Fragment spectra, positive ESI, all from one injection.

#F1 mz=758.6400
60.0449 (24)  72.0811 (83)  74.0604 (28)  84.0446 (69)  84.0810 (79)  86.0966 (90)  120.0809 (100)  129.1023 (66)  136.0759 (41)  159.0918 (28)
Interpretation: Fragments with one fitting formula: 159.0918 C10H11N2+, 136.0759 C8H10NO+, 129.1023 C6H13N2O+, 120.0809 C8H10N+, 86.0966 C5H12N+, 84.0810 C5H10N+, 84.0446 C4H6NO+, 74.0604 C3H8NO+, 72.0811 C4H10N+, 60.0449 C2H6NO+. Commonly read as 159.0918 (tryptophan immonium), 136.0759 (tyrosine immonium), 120.0809 (phenylalanine immonium), though other structures fit. Retention time: 3.9 min.

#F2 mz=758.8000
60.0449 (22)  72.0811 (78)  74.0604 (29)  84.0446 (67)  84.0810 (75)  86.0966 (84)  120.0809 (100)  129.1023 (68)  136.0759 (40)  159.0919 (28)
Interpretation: Fragments with one fitting formula: 159.0919 C10H11N2+, 136.0759 C8H10NO+, 129.1023 C6H13N2O+, 120.0809 C8H10N+, 86.0966 C5H12N+, 84.0810 C5H10N+, 84.0446 C4H6NO+, 74.0604 C3H8NO+, 72.0811 C4H10N+, 60.0449 C2H6NO+. Commonly read as 159.0919 (tryptophan immonium), 136.0759 (tyrosine immonium), 120.0809 (phenylalanine immonium), though other structures fit. Retention time: 3.9 min.

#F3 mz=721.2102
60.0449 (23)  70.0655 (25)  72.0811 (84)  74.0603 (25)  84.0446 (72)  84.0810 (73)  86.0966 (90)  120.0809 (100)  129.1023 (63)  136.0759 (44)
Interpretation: Fragments with one fitting formula: 136.0759 C8H10NO+, 129.1023 C6H13N2O+, 120.0809 C8H10N+, 86.0966 C5H12N+, 84.0810 C5H10N+, 84.0446 C4H6NO+, 74.0603 C3H8NO+, 72.0811 C4H10N+, 70.0655 C4H8N+, 60.0449 C2H6NO+. Commonly read as 136.0759 (tyrosine immonium), 120.0809 (phenylalanine immonium), 86.0966 (leucine or isoleucine immonium), though other structures fit. Tentative formulas, best first: C20H41N4O24+ (score 0.20, explains 97%). Retention time: 3.9 min.

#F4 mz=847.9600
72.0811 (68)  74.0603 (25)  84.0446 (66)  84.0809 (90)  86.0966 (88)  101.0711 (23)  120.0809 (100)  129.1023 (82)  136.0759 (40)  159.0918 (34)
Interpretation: Fragments with one fitting formula: 159.0918 C10H11N2+, 136.0759 C8H10NO+, 129.1023 C6H13N2O+, 120.0809 C8H10N+, 101.0711 C4H9N2O+, 86.0966 C5H12N+, 84.0809 C5H10N+, 84.0446 C4H6NO+, 74.0603 C3H8NO+, 72.0811 C4H10N+. Commonly read as 159.0918 (tryptophan immonium), 136.0759 (tyrosine immonium), 120.0809 (phenylalanine immonium), though other structures fit. Retention time: 3.9 min.

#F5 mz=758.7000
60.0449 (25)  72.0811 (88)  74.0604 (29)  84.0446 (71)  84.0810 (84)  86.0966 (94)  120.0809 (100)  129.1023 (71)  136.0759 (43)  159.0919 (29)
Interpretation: Fragments with one fitting formula: 159.0919 C10H11N2+, 136.0759 C8H10NO+, 129.1023 C6H13N2O+, 120.0809 C8H10N+, 86.0966 C5H12N+, 84.0810 C5H10N+, 84.0446 C4H6NO+, 74.0604 C3H8NO+, 72.0811 C4H10N+, 60.0449 C2H6NO+. Commonly read as 159.0919 (tryptophan immonium), 136.0759 (tyrosine immonium), 120.0809 (phenylalanine immonium), though other structures fit. Retention time: 4.0 min.

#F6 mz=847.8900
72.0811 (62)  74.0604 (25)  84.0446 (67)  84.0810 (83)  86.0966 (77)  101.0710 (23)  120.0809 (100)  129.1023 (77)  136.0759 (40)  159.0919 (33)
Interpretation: Fragments with one fitting formula: 159.0919 C10H11N2+, 136.0759 C8H10NO+, 129.1023 C6H13N2O+, 120.0809 C8H10N+, 101.0710 C4H9N2O+, 86.0966 C5H12N+, 84.0810 C5H10N+, 84.0446 C4H6NO+, 74.0604 C3H8NO+, 72.0811 C4H10N+. Commonly read as 159.0919 (tryptophan immonium), 136.0759 (tyrosine immonium), 120.0809 (phenylalanine immonium), though other structures fit. Retention time: 4.0 min.

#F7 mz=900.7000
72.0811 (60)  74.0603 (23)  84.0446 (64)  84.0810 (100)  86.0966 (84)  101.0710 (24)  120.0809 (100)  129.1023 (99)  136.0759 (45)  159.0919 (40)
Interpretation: Fragments with one fitting formula: 159.0919 C10H11N2+, 136.0759 C8H10NO+, 129.1023 C6H13N2O+, 120.0809 C8H10N+, 101.0710 C4H9N2O+, 86.0966 C5H12N+, 84.0810 C5H10N+, 84.0446 C4H6NO+, 74.0603 C3H8NO+, 72.0811 C4H10N+. Commonly read as 159.0919 (tryptophan immonium), 136.0759 (tyrosine immonium), 120.0809 (phenylalanine immonium), though other structures fit. Retention time: 4.0 min.

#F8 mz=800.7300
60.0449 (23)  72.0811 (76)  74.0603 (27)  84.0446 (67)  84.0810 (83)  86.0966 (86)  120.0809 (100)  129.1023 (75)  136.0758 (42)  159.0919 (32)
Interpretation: Fragments with one fitting formula: 159.0919 C10H11N2+, 136.0758 C8H10NO+, 129.1023 C6H13N2O+, 120.0809 C8H10N+, 86.0966 C5H12N+, 84.0810 C5H10N+, 84.0446 C4H6NO+, 74.0603 C3H8NO+, 72.0811 C4H10N+, 60.0449 C2H6NO+. Commonly read as 159.0919 (tryptophan immonium), 136.0758 (tyrosine immonium), 120.0809 (phenylalanine immonium), though other structures fit. Retention time: 4.0 min.

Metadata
Organism: Mus musculus
Mass spectrometer: Q Exactive
Extract: methanol-water (1:1)
Method: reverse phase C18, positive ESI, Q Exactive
Material: ileum
Title: ABX 3D Mouse Plates 1-16
